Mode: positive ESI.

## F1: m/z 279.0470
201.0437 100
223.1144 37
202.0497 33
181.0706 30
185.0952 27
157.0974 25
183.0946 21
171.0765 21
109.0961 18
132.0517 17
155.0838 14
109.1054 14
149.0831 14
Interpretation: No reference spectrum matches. No formula scored well. Neutral losses: H3PO4 to 181.0706. It comes off at 7.9 min.

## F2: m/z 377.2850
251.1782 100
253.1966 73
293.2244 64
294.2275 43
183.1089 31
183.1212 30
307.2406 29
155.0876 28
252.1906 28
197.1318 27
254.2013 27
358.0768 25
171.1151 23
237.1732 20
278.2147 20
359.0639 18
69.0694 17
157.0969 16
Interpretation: Best ion formula, uncertain: C27H37O+. It comes off at 7.9 min.

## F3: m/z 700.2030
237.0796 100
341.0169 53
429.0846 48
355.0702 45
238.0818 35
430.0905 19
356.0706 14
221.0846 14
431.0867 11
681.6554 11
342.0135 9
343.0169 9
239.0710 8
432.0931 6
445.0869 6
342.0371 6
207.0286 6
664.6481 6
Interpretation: Likely siloxane background ion. Confidence 0.95. It comes off at 7.9 min.

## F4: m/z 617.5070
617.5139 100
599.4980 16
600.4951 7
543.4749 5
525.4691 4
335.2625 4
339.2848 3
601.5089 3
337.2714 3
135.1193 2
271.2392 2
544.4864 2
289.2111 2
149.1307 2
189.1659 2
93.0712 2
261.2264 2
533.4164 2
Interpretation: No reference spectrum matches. No formula scored well. Neutral losses: H2O to 599.4980. It comes off at 7.9 min.

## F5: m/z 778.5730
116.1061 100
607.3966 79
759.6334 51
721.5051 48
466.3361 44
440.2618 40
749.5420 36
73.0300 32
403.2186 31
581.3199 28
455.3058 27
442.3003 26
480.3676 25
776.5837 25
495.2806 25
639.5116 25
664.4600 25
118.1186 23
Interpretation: Best ion formula, uncertain: C45H81NO7P+. This scan alone may not settle the call. It comes off at 7.9 min.

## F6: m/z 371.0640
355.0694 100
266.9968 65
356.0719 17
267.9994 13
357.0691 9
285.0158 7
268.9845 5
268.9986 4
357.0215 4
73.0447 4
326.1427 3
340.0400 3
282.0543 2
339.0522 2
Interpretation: Likely siloxane background ion. Confidence 0.95. It comes off at 7.9 min.

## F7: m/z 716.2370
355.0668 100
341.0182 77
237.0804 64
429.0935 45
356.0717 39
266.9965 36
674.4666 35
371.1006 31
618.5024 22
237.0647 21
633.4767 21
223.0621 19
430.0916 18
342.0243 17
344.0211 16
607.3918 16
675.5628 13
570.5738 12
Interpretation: Likely siloxane background ion. This scan alone may not settle the call. Confidence 0.93. It comes off at 7.9 min.

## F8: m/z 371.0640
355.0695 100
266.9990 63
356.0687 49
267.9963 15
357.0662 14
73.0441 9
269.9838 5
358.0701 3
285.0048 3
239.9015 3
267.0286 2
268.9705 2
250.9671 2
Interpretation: Likely siloxane background ion. Confidence 0.95. It comes off at 7.9 min.

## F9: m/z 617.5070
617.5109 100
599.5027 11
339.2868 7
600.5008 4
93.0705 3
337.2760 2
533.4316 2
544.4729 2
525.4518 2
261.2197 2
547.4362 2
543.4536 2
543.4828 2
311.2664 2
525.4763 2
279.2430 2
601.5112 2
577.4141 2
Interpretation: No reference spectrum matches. No formula scored well. It comes off at 7.9 min.

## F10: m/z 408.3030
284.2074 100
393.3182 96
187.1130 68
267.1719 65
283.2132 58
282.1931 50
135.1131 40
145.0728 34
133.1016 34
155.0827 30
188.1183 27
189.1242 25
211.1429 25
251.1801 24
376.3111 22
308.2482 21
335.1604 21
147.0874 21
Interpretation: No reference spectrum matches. No formula scored well. It comes off at 7.9 min.

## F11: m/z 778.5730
116.1070 100 C6H14NO+
325.1719 40
759.6122 33
508.3962 23
549.3493 20
663.4681 19
99.0789 18
690.5022 17 C44H69NO3P+ (loss of CH12O4)
607.4072 17
377.3209 14 C28H41+
160.0729 14
551.3276 14
312.1128 14 C15H21O5P+•
776.6435 13
585.4785 13
117.0273 11
561.0565 11
356.0859 6
Interpretation: Best ion formula, uncertain: C45H81NO7P+. This scan alone may not settle the call. Confidence 0.72. It comes off at 7.9 min.

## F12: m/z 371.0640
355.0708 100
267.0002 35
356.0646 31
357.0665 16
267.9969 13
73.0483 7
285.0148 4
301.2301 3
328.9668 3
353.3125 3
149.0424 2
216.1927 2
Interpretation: Likely siloxane background ion. Confidence 0.95. It comes off at 7.9 min.

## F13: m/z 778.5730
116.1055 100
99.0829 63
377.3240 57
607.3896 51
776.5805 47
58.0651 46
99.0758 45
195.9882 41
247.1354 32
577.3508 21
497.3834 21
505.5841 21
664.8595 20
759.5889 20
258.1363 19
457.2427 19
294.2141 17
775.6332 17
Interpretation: Best ion formula, uncertain: C45H81NO7P+. This scan alone may not settle the call. It comes off at 7.9 min.

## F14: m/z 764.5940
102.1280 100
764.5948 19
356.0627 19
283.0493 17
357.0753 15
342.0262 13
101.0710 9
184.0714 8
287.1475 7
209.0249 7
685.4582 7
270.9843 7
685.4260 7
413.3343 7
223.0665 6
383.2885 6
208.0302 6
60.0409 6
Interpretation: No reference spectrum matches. No formula scored well. It comes off at 8.0 min.

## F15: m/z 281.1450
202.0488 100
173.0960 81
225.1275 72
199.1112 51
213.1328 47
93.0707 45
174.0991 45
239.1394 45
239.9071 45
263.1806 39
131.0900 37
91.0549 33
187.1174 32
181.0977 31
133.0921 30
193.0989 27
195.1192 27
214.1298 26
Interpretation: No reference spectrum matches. No formula scored well. It comes off at 8.0 min.

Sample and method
Acquired on: Xevo TQ MS
Sample metadata: run type: blank
Study: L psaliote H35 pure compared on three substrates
Tags: Hyperparasite fungi
